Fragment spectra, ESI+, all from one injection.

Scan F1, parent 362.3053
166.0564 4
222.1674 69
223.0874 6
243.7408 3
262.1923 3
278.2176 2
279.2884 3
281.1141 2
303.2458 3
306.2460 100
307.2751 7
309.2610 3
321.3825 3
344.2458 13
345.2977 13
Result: Best ion formula, uncertain: C23H40NO2+. Much of the strong signal is not assigned to this ion. RT 29.3 min.

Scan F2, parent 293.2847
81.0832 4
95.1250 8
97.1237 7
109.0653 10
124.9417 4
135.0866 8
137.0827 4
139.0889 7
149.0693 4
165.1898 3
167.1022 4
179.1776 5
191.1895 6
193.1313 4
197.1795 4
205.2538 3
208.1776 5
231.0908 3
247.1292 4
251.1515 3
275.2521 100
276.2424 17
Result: The ion is C20H37O+. This scan alone may not settle the call. Much of the strong signal is not assigned to this ion. RT 30.3 min.

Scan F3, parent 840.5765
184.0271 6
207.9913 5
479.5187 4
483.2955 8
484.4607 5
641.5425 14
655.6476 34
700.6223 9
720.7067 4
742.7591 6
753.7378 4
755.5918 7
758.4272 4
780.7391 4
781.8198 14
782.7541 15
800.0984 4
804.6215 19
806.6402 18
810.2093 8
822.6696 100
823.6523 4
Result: Best ion formula, uncertain: C46H83NO10P+. Much of the strong signal is not assigned to this ion. RT 39.6 min.

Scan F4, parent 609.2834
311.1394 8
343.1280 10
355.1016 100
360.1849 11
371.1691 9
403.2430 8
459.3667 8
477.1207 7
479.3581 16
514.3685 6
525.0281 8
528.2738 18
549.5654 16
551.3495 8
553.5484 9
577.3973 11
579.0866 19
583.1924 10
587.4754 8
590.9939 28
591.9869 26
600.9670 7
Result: The ion is C36H42NaO7+. This ion alone may not settle the call. RT 10.5 min.

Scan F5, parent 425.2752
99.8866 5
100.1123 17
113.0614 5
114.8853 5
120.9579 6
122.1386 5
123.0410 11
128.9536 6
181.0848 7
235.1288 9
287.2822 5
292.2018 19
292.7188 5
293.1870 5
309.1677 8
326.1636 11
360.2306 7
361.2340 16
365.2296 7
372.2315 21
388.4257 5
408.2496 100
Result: Mass differences fit NH3 to 408.2496. Candidate ion formulas, none certain: C21H37N4O5+, score 0.54. Under C21H37N4O5+: fragment formulas: 408.2496 C21H34N3O5+, 293.1870 C16H25N2O3+, 292.2018 C16H26N3O2+, 235.1288 C9H19N2O5+, 123.0410 C2H7N2O4+, 100.1123 C6H14N+. RT 6.7 min.

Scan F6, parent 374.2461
107.0258 23 C4H8ClO+
121.0649 20 C8H9O+
151.0523 29 C6H12ClO2+
165.0914 35 C10H13O2+
245.0945 100 C12H18ClO3+
246.1856 3
277.2171 3
284.2680 4
288.2322 5 C19H30NO+
374.2457 30 C20H37ClNO3+ precursor
Result: C20H37ClNO3+; most likely C20H33ClO3 as [M+NH4]+. No structure assigned. Confidence 0.75. RT 21.0 min.
Structure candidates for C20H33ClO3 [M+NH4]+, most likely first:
CC(C)(C)CC(C)(C)c1ccc(OCCOCCOCCCl)cc1 (0.25)
none of these (0.75)

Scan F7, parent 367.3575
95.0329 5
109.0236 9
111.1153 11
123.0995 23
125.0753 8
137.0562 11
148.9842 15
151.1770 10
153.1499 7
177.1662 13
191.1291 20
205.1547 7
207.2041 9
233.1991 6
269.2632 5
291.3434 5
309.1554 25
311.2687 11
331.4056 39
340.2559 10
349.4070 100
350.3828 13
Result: Best ion formula, uncertain: C24H47O2+. RT 35.8 min.

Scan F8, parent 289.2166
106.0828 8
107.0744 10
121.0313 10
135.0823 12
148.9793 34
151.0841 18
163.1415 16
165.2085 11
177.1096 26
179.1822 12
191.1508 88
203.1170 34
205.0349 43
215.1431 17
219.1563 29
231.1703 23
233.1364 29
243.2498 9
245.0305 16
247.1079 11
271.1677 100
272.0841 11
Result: Best ion formula, uncertain: C19H29O2+. Much of the strong signal is not assigned to this ion. RT 22.1 min.

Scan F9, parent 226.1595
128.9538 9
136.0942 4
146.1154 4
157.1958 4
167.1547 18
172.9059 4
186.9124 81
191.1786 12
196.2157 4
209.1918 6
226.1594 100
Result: Unknown. RT 2.1 min.

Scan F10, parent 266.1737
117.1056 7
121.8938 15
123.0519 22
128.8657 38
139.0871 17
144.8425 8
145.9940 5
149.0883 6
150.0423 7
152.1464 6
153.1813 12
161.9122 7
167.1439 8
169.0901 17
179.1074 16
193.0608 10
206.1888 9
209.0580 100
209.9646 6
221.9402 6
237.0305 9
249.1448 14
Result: Fragments with one fitting formula: 167.1439 C11H19O+. RT 3.4 min.

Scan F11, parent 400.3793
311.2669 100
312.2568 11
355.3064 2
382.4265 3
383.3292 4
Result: Best ion formula, uncertain: C24H50NO3+. Much of the strong signal is not assigned to this ion. RT 26.5 min.

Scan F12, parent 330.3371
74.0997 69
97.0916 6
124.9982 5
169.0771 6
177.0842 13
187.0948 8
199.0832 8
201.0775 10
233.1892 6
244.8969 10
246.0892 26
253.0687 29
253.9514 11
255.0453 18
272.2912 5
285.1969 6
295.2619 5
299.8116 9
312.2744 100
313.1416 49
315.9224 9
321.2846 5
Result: Best ion formula, uncertain: C20H44NO2+. RT 22.5 min.

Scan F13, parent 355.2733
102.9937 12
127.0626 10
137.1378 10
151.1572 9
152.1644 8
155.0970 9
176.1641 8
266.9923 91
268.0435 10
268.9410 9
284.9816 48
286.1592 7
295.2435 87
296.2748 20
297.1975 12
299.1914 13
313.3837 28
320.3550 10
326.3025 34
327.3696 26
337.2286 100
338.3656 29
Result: Reads as siloxane background ion. This scan alone may not settle the call. Confidence 0.93. RT 24.8 min.

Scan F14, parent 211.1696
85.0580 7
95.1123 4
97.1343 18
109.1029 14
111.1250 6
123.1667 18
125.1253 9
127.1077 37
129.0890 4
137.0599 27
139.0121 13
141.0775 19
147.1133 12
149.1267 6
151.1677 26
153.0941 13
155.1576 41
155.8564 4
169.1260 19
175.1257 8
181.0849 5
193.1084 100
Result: Best ion formula, uncertain: C13H23O2+. Much of the strong signal is not assigned to this ion. RT 12.4 min.

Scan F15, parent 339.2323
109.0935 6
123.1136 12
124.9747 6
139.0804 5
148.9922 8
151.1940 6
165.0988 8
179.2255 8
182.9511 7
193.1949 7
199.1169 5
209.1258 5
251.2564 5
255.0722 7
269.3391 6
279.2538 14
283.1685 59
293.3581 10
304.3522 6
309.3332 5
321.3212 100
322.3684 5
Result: The ion is C23H31O2+. This scan alone may not settle the call. Much of the strong signal is not assigned to this ion. RT 24.0 min.

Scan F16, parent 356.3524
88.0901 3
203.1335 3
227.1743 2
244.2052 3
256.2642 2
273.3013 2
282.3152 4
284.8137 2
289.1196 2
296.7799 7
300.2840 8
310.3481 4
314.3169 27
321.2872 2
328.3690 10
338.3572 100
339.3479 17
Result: The ion is C22H46NO2+. Much of the strong signal is not assigned to this ion. RT 32.9 min.

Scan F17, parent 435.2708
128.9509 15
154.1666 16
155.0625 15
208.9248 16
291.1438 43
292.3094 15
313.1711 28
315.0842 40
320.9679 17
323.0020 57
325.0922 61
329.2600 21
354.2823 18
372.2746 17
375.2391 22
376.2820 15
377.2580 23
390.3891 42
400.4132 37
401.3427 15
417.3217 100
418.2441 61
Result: Mass differences fit NH3 to 418.2441. RT 5.1 min.

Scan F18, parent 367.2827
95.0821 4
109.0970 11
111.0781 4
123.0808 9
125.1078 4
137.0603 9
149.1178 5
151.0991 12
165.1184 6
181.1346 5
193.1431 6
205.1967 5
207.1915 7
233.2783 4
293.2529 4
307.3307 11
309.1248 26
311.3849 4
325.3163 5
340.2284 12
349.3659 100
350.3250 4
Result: Fragments with one fitting formula: 137.0603 C8H9O2+, 123.0808 C8H11O+. RT 27.5 min.

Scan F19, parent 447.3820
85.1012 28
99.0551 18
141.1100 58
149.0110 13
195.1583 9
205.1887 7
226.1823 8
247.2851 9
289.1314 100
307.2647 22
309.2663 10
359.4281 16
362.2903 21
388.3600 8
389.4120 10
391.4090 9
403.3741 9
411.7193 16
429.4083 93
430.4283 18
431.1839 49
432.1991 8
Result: Fragments with one fitting formula: 99.0551 C4H7N2O+, 85.1012 C6H13+. RT 28.8 min.

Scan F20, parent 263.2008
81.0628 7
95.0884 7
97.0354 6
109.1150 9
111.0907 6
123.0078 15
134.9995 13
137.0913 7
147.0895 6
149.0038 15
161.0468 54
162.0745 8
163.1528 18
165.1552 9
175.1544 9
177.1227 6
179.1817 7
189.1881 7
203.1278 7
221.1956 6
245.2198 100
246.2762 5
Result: The ion is C17H27O2+. This scan alone may not settle the call. Much of the strong signal is not assigned to this ion. RT 21.0 min.

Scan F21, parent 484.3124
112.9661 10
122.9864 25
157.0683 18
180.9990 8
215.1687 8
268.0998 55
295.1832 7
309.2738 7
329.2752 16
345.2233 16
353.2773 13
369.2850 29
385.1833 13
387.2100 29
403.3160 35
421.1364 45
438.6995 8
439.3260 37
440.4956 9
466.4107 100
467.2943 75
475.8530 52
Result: Best ion formula, uncertain: C22H46NO10+. This scan alone may not settle the call. Much of the strong signal is not assigned to this ion. RT 3.2 min.

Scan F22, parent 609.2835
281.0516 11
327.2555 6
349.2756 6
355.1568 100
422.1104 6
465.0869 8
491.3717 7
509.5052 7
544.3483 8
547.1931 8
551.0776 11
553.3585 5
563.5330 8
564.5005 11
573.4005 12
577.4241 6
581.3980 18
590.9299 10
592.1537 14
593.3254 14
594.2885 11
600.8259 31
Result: Best ion formula, uncertain: C36H42NaO7+. This ion alone may not settle the call. RT 9.5 min.

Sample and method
Sample origin: Homo sapiens
Instrument: LTQ Orbitrap Velos
Material: Calu-3 2B4 cells
Treatment: icMERS-CoV infection
Time: 0 hours
Method: lipidomics, positive mode
Title: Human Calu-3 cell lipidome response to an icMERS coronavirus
